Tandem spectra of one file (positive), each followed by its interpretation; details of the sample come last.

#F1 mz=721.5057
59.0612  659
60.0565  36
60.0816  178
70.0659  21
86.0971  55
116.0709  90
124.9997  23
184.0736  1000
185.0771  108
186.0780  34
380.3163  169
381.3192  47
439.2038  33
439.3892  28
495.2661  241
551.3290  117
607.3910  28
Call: Fragments with one fitting formula: 116.0709 C5H10NO2+, 86.0971 C5H12N+, 60.0816 C3H10N+, 59.0612 C2H7N2+. RT 8.1 min.

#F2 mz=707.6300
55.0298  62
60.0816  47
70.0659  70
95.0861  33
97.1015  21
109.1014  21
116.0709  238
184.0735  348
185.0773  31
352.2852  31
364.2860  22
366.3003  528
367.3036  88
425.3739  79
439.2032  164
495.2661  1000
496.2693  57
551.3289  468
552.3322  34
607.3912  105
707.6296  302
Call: Fragments with one fitting formula: 116.0709 C5H10NO2+, 70.0659 C4H8N+, 55.0298 C2H3N2+. RT 8.1 min.

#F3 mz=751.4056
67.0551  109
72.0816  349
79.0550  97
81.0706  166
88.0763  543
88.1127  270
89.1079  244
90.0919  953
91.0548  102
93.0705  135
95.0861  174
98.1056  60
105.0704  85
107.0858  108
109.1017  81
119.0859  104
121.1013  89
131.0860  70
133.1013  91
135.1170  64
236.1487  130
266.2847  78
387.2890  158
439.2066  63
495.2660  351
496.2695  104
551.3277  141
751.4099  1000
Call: Fragments with one fitting formula: 135.1170 C10H15+, 133.1013 C10H13+, 131.0860 C10H11+, 121.1013 C9H13+, 119.0859 C9H11+, 109.1017 C8H13+, 107.0858 C8H11+, 105.0704 C8H9+, 95.0861 C7H11+, 93.0705 C7H9+, 91.0548 C7H7+, 90.0919 C4H12NO+, 89.1079 C4H13N2+, 88.1127 C5H14N+, 88.0763 C4H10NO+, 81.0706 C6H9+, 79.0550 C6H7+, 72.0816 C4H10N+, 67.0551 C5H7+. RT 8.1 min.

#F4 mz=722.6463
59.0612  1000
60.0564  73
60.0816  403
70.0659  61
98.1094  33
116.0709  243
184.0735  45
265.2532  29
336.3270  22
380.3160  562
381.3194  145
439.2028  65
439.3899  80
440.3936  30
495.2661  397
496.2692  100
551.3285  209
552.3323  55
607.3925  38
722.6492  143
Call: Fragments with one fitting formula: 116.0709 C5H10NO2+, 70.0659 C4H8N+, 60.0816 C3H10N+, 59.0612 C2H7N2+. RT 8.2 min.

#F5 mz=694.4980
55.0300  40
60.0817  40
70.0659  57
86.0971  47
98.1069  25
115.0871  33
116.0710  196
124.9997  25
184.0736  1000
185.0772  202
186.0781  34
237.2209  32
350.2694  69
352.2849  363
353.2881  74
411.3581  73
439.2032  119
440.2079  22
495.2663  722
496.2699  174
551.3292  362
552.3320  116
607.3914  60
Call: Fragments with one fitting formula: 116.0710 C5H10NO2+, 70.0659 C4H8N+. RT 8.1 min.

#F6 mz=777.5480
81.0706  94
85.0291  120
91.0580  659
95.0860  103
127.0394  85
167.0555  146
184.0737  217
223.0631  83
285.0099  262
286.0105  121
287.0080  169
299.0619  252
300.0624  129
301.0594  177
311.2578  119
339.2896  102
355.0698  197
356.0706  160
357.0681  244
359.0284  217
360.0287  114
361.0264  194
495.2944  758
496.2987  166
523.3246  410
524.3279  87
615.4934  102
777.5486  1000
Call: Best ion formula, uncertain: C43H78NaO10+. RT 8.0 min.

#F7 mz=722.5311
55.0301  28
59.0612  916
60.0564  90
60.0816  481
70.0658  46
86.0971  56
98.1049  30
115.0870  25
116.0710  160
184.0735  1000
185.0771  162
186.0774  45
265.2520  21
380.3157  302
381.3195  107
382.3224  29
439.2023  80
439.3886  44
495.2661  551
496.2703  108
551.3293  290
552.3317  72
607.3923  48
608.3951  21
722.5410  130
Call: Fragments with one fitting formula: 116.0710 C5H10NO2+, 86.0971 C5H12N+, 60.0816 C3H10N+, 59.0612 C2H7N2+. RT 8.1 min.

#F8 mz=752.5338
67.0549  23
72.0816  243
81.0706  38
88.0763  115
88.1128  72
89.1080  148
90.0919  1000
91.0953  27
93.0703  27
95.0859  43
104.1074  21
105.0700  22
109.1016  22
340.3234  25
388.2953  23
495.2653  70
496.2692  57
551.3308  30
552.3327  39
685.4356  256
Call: Fragments with one fitting formula: 90.0919 C4H12NO+, 89.1080 C4H13N2+, 88.1128 C5H14N+, 88.0763 C4H10NO+, 72.0816 C4H10N+. RT 8.1 min.

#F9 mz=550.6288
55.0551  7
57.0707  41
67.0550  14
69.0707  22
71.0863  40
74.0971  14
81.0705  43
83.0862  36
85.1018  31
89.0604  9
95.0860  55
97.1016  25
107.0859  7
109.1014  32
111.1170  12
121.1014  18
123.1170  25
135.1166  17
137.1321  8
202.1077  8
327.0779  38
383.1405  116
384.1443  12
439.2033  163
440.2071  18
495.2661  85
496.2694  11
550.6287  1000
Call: Fragments with one fitting formula: 135.1166 C10H15+, 121.1014 C9H13+, 111.1170 C8H15+, 109.1014 C8H13+, 97.1016 C7H13+, 95.0860 C7H11+, 89.0604 C4H9O2+, 85.1018 C6H13+, 83.0862 C6H11+, 81.0705 C6H9+, 74.0971 C4H12N+, 71.0863 C5H11+, 69.0707 C5H9+, 67.0550 C5H7+, 57.0707 C4H9+. RT 8.0 min.

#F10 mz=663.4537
55.0300  57
57.0708  29
291.2320  64
383.1407  76 (C22H24O4P+)
439.2036  394 (C26H32O4P+)
440.2075  78
495.2662  1000 (C30H40O4P+ loss of C12H24)
496.2694  225
551.3291  137 (C34H48O4P+ loss of C8H16)
552.3330  45
Call: [M+H]+ of C42H63O4P, probably Tris(2,4-di-tert-butylphenyl)phosphate, CC(C)(C)c1ccc(OP(=O)(Oc2ccc(C(C)(C)C)cc2C(C)(C)C)Oc2ccc(C(C)(C)C)cc2C(C)(C)C)c(C(C)(C)C)c1. Class: Organic phosphoric acids and derivatives. RT 8.0 min.
Candidates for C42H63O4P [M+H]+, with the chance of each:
- Tris(2,4-di-tert-butylphenyl)phosphate, CC(C)(C)c1ccc(OP(=O)(Oc2ccc(C(C)(C)C)cc2C(C)(C)C)Oc2ccc(C(C)(C)C)cc2C(C)(C)C)c(C(C)(C)C)c1 81%
- something else 19%

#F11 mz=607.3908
55.0301  54
57.0707  52 (C4H9+)
327.0777  49
383.1407  305 (C22H24O4P+)
384.1438  49
439.2033  854 (C26H32O4P+ loss of C12H24)
440.2068  168
495.2659  1000 (C30H40O4P+ loss of C8H16)
496.2693  238
551.3284  36
Call: Ion C38H56O4P+, likely [M+H]+ of C38H55O4P; structure open. Class: Organic phosphoric acids and derivatives. RT 8.1 min.
Candidates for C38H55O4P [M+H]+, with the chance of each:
- CC(C)(C)c1ccc(OP(=O)(Oc2ccc(C(C)(C)C)cc2C(C)(C)C)Oc2ccc(C(C)(C)C)cc2C(C)(C)C)cc1 (in silico) 20%
- something else 80%

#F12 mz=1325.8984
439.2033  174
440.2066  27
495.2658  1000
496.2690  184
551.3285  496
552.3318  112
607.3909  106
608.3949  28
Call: [2M+H]+ of C42H63O4P, probably Tris(2,4-di-tert-butylphenyl)phosphate, CC(C)(C)c1ccc(OP(=O)(Oc2ccc(C(C)(C)C)cc2C(C)(C)C)Oc2ccc(C(C)(C)C)cc2C(C)(C)C)c(C(C)(C)C)c1. Class: Organic phosphoric acids and derivatives. This ion alone may not settle the call. RT 8.1 min.

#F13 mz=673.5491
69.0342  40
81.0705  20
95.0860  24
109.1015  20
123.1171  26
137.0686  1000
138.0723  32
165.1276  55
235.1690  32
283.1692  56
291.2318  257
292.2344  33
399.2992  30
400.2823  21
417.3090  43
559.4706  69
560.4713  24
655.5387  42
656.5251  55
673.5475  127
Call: Formula candidates: C36H73N4O7+ (score 0.12, explains 93%). RT 8.0 min.

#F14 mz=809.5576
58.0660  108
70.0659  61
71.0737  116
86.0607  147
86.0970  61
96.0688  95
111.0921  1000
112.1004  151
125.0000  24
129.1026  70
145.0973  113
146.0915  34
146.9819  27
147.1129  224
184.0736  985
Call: Fragments with one fitting formula: 147.1129 C6H15N2O2+, 145.0973 C6H13N2O2+, 129.1026 C6H13N2O+, 111.0921 C6H11N2+, 86.0970 C5H12N+, 86.0607 C4H8NO+, 70.0659 C4H8N+, 58.0660 C3H8N+. RT 8.1 min.

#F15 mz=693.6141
60.0816  109 (C3H10N+)
70.0659  164 (C4H8N+)
71.0500  32
77.0689  40
81.0705  44 (C6H9+)
83.0861  34
88.0760  28
95.0861  38
97.1017  45 (C7H13+)
109.1013  29
116.0709  532 (C5H10NO2+)
121.1015  37
123.1169  31
135.1169  34
184.0735  98
237.2216  79 (C16H29O+)
306.2793  34
308.2954  29
350.2691  427 (C21H36NO3+)
351.2715  64
352.2846  1000 (C21H38NO3+)
353.2881  150
370.2941  29
380.3157  27
409.3421  73
411.3577  129
412.3619  32
693.6144  657 (precursor)
Call: Best ion formula, uncertain: C42H81N2O5+. This spectrum alone may not be enough to confirm it. RT 8.0 min.

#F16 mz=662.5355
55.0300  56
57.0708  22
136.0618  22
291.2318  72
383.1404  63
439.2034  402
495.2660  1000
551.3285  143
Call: Best ion formula, uncertain: C40H72NO6+. This ion alone may not settle the call. Much of the strong signal is not assigned to this ion. RT 8.0 min.

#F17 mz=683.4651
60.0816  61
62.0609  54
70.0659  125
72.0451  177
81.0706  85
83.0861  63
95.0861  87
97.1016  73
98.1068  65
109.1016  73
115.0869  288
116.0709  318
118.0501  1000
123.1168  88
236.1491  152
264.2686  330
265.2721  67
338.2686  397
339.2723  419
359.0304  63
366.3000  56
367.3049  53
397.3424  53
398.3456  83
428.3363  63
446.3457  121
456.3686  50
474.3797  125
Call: Fragments with one fitting formula: 118.0501 C4H8NO3+, 116.0709 C5H10NO2+, 115.0869 C5H11N2O+, 109.1016 C8H13+, 97.1016 C7H13+, 95.0861 C7H11+, 83.0861 C6H11+, 81.0706 C6H9+, 72.0451 C3H6NO+, 70.0659 C4H8N+, 62.0609 C2H8NO+, 60.0816 C3H10N+. RT 8.0 min.

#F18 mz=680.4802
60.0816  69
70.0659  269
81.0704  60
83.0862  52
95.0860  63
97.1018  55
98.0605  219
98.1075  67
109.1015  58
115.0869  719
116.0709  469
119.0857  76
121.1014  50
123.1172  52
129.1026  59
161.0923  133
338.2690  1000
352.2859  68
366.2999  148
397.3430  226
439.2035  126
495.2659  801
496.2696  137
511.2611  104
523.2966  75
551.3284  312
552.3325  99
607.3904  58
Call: Best ion formula, uncertain: C42H67NO4P+. This ion alone may not settle the call. RT 8.0 min.

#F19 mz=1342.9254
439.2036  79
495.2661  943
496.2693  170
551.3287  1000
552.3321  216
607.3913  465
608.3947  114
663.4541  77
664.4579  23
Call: Ion formula C84H130NO8P2+; adduct and structure open. This ion alone may not settle the call. Much of the strong signal is not assigned to this ion. RT 8.1 min.

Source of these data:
Organism: Mus musculus
MS platform: Q Exactive Plus
This injection: strain: Neuro-2a; material: cells; treatment: acetamiprid
Title: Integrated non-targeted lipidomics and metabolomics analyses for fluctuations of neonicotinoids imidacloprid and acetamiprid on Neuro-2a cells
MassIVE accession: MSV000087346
